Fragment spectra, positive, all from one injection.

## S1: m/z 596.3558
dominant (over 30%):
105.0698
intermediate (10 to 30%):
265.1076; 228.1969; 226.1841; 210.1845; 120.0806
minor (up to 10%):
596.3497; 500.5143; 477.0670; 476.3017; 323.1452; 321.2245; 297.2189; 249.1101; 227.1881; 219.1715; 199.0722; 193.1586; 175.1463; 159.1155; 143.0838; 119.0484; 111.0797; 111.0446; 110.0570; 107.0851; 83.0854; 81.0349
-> Not annotated. Elutes at 802 s.

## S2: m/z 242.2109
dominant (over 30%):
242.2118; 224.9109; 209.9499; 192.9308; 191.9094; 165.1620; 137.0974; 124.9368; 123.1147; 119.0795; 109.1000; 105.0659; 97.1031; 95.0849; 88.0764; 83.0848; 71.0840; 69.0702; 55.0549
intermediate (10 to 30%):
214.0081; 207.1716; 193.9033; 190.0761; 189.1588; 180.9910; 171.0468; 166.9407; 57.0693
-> Ion formula C14H28NO2+; adduct and structure open. Much of the strong signal is not assigned to this ion. Elutes at 846 s.

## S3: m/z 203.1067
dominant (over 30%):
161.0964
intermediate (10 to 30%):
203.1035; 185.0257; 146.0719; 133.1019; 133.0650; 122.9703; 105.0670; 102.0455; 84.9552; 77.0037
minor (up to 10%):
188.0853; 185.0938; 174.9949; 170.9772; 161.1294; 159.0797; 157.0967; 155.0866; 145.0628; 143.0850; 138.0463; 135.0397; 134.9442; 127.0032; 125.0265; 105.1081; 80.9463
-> Best ion formula, uncertain: C13H15O2+. Elutes at 834 s.
Peaks:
  102.0455 C8H6+•
  133.0650 C9H9O+ loss of C4H6O
  143.0850 C11H11+ loss of C2H4O2
  146.0719 C10H10O+•
  159.0797 C11H11O+ loss of C2H4O
  161.0964 C11H13O+ loss of C2H2O
  185.0938 C13H13O+ loss of H2O
  203.1035 C13H15O2+ (precursor)

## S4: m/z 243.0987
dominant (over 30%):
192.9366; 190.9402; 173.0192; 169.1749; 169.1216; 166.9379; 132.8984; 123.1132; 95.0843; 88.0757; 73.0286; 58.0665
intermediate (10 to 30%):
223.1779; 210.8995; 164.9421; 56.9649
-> Best ion formula, uncertain: C13H16NaO3+. Another ion of the same compound would help confirm this. Much of the strong signal is not assigned to this ion. Elutes at 835 s.

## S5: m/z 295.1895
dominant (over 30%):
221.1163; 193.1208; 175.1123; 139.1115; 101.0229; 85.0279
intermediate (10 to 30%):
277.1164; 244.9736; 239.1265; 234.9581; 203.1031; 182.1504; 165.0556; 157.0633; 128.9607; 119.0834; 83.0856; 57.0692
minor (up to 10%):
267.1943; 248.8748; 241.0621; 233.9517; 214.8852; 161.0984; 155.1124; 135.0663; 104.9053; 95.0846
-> Ion C17H27O4+, likely [M+H]+ of C17H26O4; structure open. Elutes at 841 s.
Peaks:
  57.0692 C4H9+
  83.0856 C6H11+
  85.0279 C4H5O2+
  95.0846 C7H11+
  101.0229 C4H5O3+
  139.1115 C9H15O+
  157.0633 C11H9O+
  193.1208 C12H17O2+
  221.1163 C13H17O3+ loss of C4H10O
  239.1265 C13H19O4+ loss of C4H8
  267.1943 C16H27O3+ loss of CO

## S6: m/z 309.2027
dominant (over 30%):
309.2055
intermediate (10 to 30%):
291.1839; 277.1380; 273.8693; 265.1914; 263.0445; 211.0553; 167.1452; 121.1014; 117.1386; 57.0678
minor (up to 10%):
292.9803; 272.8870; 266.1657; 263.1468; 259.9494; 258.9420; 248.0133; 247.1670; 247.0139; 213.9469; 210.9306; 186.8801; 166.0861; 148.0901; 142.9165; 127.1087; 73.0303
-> Best ion formula, uncertain: C18H29O4+. The call may need more than this one scan. Elutes at 816 s.

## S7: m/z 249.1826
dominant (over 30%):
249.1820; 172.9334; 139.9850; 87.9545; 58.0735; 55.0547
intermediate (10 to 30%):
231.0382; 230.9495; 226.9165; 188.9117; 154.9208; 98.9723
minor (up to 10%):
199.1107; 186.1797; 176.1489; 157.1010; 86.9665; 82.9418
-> Best ion formula, uncertain: C14H26NaO2+. Another ion of the same compound would help confirm this. Much of the strong signal is not assigned to this ion. Elutes at 839 s.

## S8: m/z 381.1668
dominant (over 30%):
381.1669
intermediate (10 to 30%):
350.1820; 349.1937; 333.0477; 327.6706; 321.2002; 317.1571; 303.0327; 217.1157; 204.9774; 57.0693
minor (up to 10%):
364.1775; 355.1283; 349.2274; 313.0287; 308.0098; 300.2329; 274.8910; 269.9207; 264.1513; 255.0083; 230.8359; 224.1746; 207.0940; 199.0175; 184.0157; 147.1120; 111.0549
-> Unassigned. Elutes at 817 s.

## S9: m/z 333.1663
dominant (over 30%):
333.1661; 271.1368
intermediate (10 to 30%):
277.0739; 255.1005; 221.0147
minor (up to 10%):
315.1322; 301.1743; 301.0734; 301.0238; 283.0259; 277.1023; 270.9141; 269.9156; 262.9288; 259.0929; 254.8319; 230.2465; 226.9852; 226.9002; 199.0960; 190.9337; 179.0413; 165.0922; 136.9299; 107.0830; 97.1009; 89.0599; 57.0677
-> Best ion formula, uncertain: C17H26NaO5+. This scan alone may not settle the call. Elutes at 834 s.

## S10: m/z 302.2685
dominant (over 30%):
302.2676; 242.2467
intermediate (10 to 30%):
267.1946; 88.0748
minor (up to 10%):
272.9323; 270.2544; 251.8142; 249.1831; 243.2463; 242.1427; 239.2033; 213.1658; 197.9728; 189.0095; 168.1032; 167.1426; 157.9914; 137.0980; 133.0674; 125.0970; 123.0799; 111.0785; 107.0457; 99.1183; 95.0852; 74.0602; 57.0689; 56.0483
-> Ranked ion formulas (unconfirmed): C17H36NO3+, score 0.51. The first would be C17H35NO3 as [M+H]+. Under C17H36NO3+: fragments: 242.2467 C15H32NO+, 88.0748 C4H10NO+, 74.0602 C3H8NO+, 57.0689 C4H9+. Mass differences fit C2H4O2 to 242.2467. Elutes at 841 s.

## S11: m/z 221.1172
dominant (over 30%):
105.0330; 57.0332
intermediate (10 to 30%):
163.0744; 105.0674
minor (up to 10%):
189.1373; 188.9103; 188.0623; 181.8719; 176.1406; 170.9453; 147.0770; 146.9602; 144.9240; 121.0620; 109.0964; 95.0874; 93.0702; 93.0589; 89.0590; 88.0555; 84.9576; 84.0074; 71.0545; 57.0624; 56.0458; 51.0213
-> Ion C13H17O3+, likely [M+H]+ of C13H16O3; structure open. This scan alone may not settle the call. Elutes at 845 s.
Peaks:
  57.0332 C3H5O+
  93.0702 C7H9+
  105.0330 C7H5O+
  163.0744 C10H11O2+ loss of C3H6O

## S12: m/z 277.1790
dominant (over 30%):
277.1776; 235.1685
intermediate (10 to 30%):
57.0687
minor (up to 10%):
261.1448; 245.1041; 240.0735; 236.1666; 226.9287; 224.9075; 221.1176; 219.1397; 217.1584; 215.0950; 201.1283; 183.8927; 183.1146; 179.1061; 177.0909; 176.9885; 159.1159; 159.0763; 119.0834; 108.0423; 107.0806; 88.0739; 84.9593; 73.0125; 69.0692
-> Ion C17H25O3+, likely [M+H]+ of C17H24O3; structure open. Elutes at 833 s.
Peaks:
  57.0687 C4H9+
  159.1159 C12H15+
  177.0909 C11H13O2+
  183.1146 C14H15+ loss of C3H10O3
  235.1685 C15H23O2+ loss of C2H2O
  277.1776 C17H25O3+ (precursor)
Ranked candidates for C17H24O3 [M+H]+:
  (2,6-ditert-butyl-4-formylphenyl) acetate, CC(=O)Oc1c(C(C)(C)C)cc(C=O)cc1C(C)(C)C 8%
  (3,6-ditert-butyl-2-formylphenyl) acetate, CC(=O)Oc1c(C(C)(C)C)ccc(C(C)(C)C)c1C=O 4%
  C=C1C(C2C(CCC(C)=O)C2(C)C)=CCC1OC(C)=O 4%
  none of these 84%

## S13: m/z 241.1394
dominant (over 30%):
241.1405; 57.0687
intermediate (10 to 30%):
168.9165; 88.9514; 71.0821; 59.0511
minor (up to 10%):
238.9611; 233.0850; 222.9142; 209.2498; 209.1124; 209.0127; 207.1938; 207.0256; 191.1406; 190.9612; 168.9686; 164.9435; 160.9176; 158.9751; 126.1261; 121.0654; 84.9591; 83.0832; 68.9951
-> Mass differences fit CH4O to 209.1124. Elutes at 807 s.

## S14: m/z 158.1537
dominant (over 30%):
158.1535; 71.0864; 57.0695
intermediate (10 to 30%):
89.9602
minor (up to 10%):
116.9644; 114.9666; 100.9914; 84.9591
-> Ion formula C9H20NO+; adduct and structure open. This scan alone may not settle the call. Elutes at 829 s.
Peaks:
  57.0695 C4H9+
  158.1535 C9H20NO+ (precursor)

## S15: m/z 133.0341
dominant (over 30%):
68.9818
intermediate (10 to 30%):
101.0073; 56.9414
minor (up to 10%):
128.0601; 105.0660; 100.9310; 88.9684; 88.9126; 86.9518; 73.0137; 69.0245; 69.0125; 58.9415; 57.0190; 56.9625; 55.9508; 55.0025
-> Likely magnesium adduct ion: MgC3H9O4+. Elutes at 838 s.

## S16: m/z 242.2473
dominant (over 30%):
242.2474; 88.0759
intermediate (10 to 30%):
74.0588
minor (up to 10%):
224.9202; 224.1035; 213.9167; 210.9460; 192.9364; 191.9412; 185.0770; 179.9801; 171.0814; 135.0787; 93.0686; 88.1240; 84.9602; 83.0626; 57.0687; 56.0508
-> Best ion formula, uncertain: C15H32NO+. Another ion of the same compound would help confirm this. Elutes at 837 s.
Peaks:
  57.0687 C4H9+
  74.0588 C3H8NO+
  88.0759 C4H10NO+
  93.0686 C7H9+
  242.2474 C15H32NO+ (precursor)

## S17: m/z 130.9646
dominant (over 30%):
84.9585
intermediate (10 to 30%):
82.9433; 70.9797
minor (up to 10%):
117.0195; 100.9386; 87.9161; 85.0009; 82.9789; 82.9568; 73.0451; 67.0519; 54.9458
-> Reads as inorganic or metal-containing ion. Elutes at 807 s.

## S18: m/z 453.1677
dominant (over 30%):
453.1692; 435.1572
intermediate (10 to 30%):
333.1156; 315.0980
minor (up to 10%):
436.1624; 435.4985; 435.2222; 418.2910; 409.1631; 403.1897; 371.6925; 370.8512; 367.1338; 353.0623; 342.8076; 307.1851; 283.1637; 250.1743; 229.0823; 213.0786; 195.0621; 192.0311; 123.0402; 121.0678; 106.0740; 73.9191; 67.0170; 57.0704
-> Ranked ion formulas (unconfirmed): C21H29N2O7S+, score 0.25; C21H27ClFN4O4+, score 0.16. Mass differences fit H2O to 435.1572. Elutes at 802 s.

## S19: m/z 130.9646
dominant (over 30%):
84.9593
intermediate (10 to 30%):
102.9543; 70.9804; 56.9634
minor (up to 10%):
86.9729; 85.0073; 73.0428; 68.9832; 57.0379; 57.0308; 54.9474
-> Mass differences fit CH2O2 to 84.9593, C2H2O3 to 56.9634. Elutes at 840 s.

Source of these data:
Sample origin: Mus musculus
Acquired on: 6545 Q-TOF LC/MS
Sample metadata: material: bronchoalveolar lavage fluid; health: ARDS; latitude and longitude as deposited: 40.00 N, 83.02 W; extract: chloroform-methanol-water (1:3:1); treatment: ARDS, LPS
Data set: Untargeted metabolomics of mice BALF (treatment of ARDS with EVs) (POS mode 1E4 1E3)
